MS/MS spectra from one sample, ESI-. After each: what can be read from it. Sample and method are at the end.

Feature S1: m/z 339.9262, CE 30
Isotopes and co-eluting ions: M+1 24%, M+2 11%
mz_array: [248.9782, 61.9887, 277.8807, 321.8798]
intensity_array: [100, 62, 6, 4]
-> Likely inorganic or metal-containing ion. Retention time: 9.9 min.

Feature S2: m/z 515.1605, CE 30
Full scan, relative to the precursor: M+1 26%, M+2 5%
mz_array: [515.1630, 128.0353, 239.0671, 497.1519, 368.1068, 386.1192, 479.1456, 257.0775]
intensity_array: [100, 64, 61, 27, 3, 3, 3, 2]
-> C20H27N4O12-; most likely C20H28N4O12 as [M-H]-. No structure assigned. Retention time: 7.8 min.
Candidates for C20H28N4O12 [M-H]-, with the chance of each: O=C(O)CCC(NC(=O)C(CCC(=O)O)NC(=O)C(CCC(=O)O)NC(=O)C1CCC(=O)N1)C(=O)O (in silico): 0.13; O=C(O)CCC1NC(=O)C(CCC(=O)O)NC(=O)C(CCC(=O)O)NC(=O)C(CCC(=O)O)NC1=O (in silico): 0.07; none of these: 0.80
Annotated peaks: 515.1630 = precursor; 497.1519 = C20H25N4O11- (loss of H2O); 386.1192 = C15H20N3O9-; 239.0671 = C10H11N2O5-; 128.0353 = C5H6NO3-

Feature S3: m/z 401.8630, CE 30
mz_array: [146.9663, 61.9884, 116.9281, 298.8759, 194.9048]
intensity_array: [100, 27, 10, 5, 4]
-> Likely inorganic or metal-containing ion. The spectrum may be mixed. Retention time: 11.7 min.

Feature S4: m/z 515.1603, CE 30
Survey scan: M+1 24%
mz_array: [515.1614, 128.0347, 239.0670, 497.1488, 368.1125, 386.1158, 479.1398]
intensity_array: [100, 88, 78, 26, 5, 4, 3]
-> C20H27N4O12-; most likely C20H28N4O12 as [M-H]-. No structure assigned. Retention time: 7.8 min.
Candidates for C20H28N4O12 [M-H]-, with the chance of each: O=C(O)CCC(NC(=O)C(CCC(=O)O)NC(=O)C(CCC(=O)O)NC(=O)C1CCC(=O)N1)C(=O)O (in silico): 0.13; O=C(O)CCC1NC(=O)C(CCC(=O)O)NC(=O)C(CCC(=O)O)NC(=O)C(CCC(=O)O)NC1=O (in silico): 0.07; none of these: 0.80
Annotated peaks: 515.1614 = precursor; 497.1488 = C20H25N4O11- (loss of H2O); 239.0670 = C10H11N2O5-; 128.0347 = C5H6NO3-

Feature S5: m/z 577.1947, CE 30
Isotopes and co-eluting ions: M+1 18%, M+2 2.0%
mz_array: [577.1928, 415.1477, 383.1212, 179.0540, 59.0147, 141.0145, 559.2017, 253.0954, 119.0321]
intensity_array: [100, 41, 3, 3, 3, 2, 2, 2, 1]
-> By mass alone: 59.0147 C2H3O2-. Ranked ion formulas (unconfirmed): C32H31F2N2O4S- (90% of fragment height). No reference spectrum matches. Retention time: 8.0 min.

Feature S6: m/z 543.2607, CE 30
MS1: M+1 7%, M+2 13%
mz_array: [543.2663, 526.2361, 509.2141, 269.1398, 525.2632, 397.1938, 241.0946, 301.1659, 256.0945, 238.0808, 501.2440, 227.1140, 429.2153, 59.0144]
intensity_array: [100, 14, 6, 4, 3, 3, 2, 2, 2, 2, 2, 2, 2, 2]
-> Precursor loses NH3 to 526.2361. By mass alone: 59.0144 C2H3O2-. Formula: undetermined. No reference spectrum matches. Retention time: 7.8 min.

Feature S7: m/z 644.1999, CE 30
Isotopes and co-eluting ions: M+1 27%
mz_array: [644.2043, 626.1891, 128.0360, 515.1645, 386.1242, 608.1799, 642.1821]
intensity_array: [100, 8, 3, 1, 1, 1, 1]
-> Precursor loses H2O to 626.1891. Ranked ion formulas (unconfirmed): C31H34NO14- (100% of fragment height); C28H38NO14S- (100% of fragment height). The first would be C31H35NO14 as [M-H]-. Assuming C31H34NO14-: main product ions: 626.1891 C31H32NO13-, 608.1799 C31H30NO12-, 386.1242 C20H20NO7-, 128.0360 C5H6NO3-. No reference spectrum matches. Retention time: 8.1 min.

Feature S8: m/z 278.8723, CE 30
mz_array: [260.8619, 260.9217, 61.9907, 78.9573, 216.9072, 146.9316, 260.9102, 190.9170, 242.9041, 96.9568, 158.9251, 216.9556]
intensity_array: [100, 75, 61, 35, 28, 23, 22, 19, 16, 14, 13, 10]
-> Likely inorganic or metal-containing ion. The spectrum may be mixed. Retention time: 8.4 min.

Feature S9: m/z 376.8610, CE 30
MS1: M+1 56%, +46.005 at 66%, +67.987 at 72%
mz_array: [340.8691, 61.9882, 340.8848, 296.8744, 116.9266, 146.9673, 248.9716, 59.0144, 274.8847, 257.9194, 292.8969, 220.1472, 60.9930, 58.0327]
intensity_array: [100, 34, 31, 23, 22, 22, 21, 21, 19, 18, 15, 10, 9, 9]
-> Precursor loses HCl to 340.8848. By mass alone: 59.0144 C2H3O2-. Formula: undetermined. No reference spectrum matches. Retention time: 10.9 min.

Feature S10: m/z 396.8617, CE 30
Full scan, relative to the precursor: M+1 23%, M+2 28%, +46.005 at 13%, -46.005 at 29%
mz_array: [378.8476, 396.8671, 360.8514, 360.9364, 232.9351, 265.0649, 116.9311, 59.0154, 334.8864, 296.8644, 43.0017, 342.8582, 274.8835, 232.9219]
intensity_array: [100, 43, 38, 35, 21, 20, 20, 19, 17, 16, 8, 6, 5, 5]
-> Likely inorganic or metal-containing ion. This scan alone may not settle the call. Retention time: 9.8 min.

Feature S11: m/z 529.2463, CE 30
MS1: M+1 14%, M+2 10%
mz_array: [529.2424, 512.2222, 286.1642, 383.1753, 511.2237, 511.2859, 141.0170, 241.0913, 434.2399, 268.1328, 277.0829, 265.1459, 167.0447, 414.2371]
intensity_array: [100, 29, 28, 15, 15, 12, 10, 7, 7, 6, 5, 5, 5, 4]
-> Precursor loses NH3 to 512.2222. Formula: undetermined. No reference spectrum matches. Retention time: 8.1 min.

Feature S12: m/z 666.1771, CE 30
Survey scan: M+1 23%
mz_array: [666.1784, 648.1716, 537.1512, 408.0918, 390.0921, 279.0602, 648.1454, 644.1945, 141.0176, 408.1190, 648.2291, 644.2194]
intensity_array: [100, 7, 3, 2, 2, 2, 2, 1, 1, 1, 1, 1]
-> Ranked ion formulas (unconfirmed): C28H32N3O16- (81% of fragment height). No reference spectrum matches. Retention time: 8.1 min.

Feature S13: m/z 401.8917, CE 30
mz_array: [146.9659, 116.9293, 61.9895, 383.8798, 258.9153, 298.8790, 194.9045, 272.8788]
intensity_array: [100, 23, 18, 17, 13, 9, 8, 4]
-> Likely inorganic or metal-containing ion. The spectrum may be mixed. Retention time: 10.8 min.

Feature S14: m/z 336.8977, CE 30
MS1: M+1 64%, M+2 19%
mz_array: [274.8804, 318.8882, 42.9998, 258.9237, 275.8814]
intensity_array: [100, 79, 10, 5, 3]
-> Likely inorganic or metal-containing ion. Retention time: 9.8 min.

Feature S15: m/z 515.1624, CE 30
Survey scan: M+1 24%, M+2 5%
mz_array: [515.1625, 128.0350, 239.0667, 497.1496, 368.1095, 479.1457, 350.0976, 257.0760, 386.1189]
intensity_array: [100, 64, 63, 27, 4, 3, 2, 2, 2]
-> C20H27N4O12-; most likely C20H28N4O12 as [M-H]-. No structure assigned. Retention time: 7.9 min.
Candidates for C20H28N4O12 [M-H]-, with the chance of each: O=C(O)CCC(NC(=O)C(CCC(=O)O)NC(=O)C(CCC(=O)O)NC(=O)C1CCC(=O)N1)C(=O)O (in silico): 0.13; O=C(O)CCC1NC(=O)C(CCC(=O)O)NC(=O)C(CCC(=O)O)NC(=O)C(CCC(=O)O)NC1=O (in silico): 0.07; none of these: 0.80
Annotated peaks: 515.1625 = precursor; 497.1496 = C20H25N4O11- (loss of H2O); 368.1095 = C15H18N3O8-; 239.0667 = C10H11N2O5-; 128.0350 = C5H6NO3-

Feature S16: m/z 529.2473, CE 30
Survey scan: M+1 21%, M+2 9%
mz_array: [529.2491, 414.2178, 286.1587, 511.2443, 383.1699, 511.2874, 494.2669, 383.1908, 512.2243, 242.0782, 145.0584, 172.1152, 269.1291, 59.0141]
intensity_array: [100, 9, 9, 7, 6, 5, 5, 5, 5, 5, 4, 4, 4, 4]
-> Precursor loses NH3 to 512.2243, C6H10O4 to 383.1908. By mass alone: 59.0141 C2H3O2-. Formula: undetermined. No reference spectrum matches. Retention time: 8.1 min.

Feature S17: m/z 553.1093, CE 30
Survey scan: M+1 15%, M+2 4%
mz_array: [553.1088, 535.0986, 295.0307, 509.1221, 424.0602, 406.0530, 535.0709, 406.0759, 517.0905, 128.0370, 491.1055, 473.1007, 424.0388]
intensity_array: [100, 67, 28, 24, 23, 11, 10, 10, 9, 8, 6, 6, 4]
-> Precursor loses H2O to 535.0986, 2 H2O to 517.0905, CO2 to 509.1221. Formula: undetermined. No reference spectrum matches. Retention time: 7.9 min.

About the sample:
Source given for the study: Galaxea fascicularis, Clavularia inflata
MS platform: ABI Sciex 6600 TripleTOF
Study design: Two symbiotic corals, the stony coral Galaxea fascicularis and the soft coral Clavularia inflata, were exposed to acute heat stress (33 °C for 72 h) or kept at 27 °C. Whole holobiont metabolomes were compared to identify lineage-specific thermal responses.
Sample metadata: time: 72 h; material: whole coral holobiont; treatment: control (27 °C); method: HILIC, negative mode; chromatography: HILIC; ACQUITY UPLC BEH Amide (100 x 2.1mm,1.7um)
Data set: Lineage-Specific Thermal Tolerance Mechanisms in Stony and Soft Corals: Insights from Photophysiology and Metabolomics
